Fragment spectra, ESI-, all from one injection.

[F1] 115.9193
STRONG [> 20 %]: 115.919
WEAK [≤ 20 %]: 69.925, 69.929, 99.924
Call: Reads as inorganic or metal-containing ion. This scan alone may not settle the call. Retention time: 21.9 min. Collision energy 21.5.

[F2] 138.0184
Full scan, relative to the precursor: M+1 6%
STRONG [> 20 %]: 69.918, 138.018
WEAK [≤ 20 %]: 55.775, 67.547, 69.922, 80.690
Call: Reads as inorganic or metal-containing ion. This scan alone may not settle the call. Retention time: 21.9 min. Collision energy 21.5.

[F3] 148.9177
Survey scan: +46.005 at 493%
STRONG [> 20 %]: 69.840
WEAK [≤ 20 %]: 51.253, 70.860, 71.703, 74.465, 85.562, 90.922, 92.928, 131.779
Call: Reads as inorganic or metal-containing ion. This scan alone may not settle the call. Retention time: 22.0 min. Collision energy 21.5.

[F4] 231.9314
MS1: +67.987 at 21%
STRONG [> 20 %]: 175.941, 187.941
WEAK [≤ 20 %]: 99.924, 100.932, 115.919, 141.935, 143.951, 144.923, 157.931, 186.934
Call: Reads as inorganic or metal-containing ion. Retention time: 22.0 min. Collision energy 21.5.

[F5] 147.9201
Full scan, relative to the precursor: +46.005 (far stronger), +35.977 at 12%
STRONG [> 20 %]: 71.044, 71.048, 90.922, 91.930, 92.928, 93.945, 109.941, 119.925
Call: Reads as inorganic or metal-containing ion. Retention time: 22.0 min. Collision energy 21.5.

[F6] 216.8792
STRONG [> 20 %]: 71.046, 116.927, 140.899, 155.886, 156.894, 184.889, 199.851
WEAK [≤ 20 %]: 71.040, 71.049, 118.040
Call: Reads as inorganic or metal-containing ion. The spectrum may be mixed. Retention time: 22.0 min. Collision energy 21.5.

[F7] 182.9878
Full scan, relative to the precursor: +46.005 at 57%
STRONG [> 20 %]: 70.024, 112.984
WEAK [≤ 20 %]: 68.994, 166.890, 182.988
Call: Reads as inorganic or metal-containing ion. This scan alone may not settle the call. Retention time: 22.0 min. Collision energy 21.5.

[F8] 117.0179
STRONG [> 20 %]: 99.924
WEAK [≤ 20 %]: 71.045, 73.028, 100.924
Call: Reads as inorganic or metal-containing ion. The spectrum may be mixed. Retention time: 22.0 min. Collision energy 21.5.

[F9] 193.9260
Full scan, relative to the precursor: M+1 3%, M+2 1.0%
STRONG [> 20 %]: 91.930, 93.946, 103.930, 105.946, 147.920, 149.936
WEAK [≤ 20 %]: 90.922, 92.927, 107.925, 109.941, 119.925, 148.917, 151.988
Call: Reads as inorganic or metal-containing ion. Retention time: 22.0 min. Collision energy 21.5.

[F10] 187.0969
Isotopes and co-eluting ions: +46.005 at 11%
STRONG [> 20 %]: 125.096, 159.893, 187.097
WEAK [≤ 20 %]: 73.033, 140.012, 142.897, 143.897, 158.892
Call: Reads as inorganic or metal-containing ion. This scan alone may not settle the call. Retention time: 22.1 min. Collision energy 21.5.

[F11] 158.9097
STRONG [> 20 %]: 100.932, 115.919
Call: Reads as inorganic or metal-containing ion. The spectrum may be mixed. Retention time: 22.1 min. Collision energy 21.5.

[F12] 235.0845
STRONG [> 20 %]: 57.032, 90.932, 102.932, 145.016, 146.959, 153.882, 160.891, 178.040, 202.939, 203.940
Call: Reads as inorganic or metal-containing ion. This scan alone may not settle the call. Retention time: 22.1 min. Collision energy 21.5.

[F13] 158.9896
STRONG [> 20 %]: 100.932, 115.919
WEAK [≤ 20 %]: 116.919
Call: Reads as inorganic or metal-containing ion. The spectrum may be mixed. Retention time: 22.1 min. Collision energy 21.5.

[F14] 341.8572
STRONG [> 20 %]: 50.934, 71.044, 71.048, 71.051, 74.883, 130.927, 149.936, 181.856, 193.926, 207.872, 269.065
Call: Reads as inorganic or metal-containing ion. Retention time: 22.1 min. Collision energy 21.5.

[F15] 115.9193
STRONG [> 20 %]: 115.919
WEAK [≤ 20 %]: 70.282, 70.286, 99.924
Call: Reads as inorganic or metal-containing ion. This scan alone may not settle the call. Retention time: 22.1 min. Collision energy 21.5.

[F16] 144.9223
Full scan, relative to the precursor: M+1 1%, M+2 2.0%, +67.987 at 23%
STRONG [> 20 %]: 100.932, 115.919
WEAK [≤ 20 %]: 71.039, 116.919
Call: Reads as inorganic or metal-containing ion. Retention time: 22.1 min. Collision energy 21.5.

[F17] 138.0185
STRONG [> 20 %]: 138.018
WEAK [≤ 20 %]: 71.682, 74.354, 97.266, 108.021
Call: Reads as inorganic or metal-containing ion. This scan alone may not settle the call. Retention time: 22.1 min. Collision energy 21.5.

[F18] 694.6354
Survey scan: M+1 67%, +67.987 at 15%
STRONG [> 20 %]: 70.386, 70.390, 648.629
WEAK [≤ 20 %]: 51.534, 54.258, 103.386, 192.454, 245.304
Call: Ion formula C43H84NO5-; adduct and structure open. This scan alone may not settle the call. Retention time: 22.1 min. Collision energy 21.5.
Peak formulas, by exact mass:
- 648.629: C42H82NO3- (loss of CH2O2)

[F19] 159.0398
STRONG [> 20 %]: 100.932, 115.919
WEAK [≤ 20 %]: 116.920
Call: Reads as inorganic or metal-containing ion. The spectrum may be mixed. Retention time: 22.1 min. Collision energy 21.5.

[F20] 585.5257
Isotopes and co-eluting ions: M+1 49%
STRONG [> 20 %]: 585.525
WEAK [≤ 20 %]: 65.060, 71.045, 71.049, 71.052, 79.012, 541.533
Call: Best ion formula, uncertain: C39H69O3-. This scan alone may not settle the call. Retention time: 22.1 min. Collision energy 21.5.

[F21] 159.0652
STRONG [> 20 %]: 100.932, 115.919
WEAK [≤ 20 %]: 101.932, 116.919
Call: Reads as inorganic or metal-containing ion. The spectrum may be mixed. Retention time: 22.1 min. Collision energy 21.5.

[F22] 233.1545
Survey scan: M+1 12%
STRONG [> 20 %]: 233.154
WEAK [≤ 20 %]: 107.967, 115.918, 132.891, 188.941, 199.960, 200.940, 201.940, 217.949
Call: Reads as inorganic or metal-containing ion. This scan alone may not settle the call. Retention time: 22.1 min. Collision energy 21.5.

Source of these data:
Species: Solanum lycopersicum
Instrument: Thermo Q Exactive Plus Orbitrap
Study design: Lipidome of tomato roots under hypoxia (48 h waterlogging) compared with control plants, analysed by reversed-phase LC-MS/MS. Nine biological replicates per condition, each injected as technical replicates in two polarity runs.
Method: C30 reversed phase, negative mode
Material: roots
Strain: Moneymaker
Extract: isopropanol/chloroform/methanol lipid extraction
Treatment: control (no waterlogging)
Project: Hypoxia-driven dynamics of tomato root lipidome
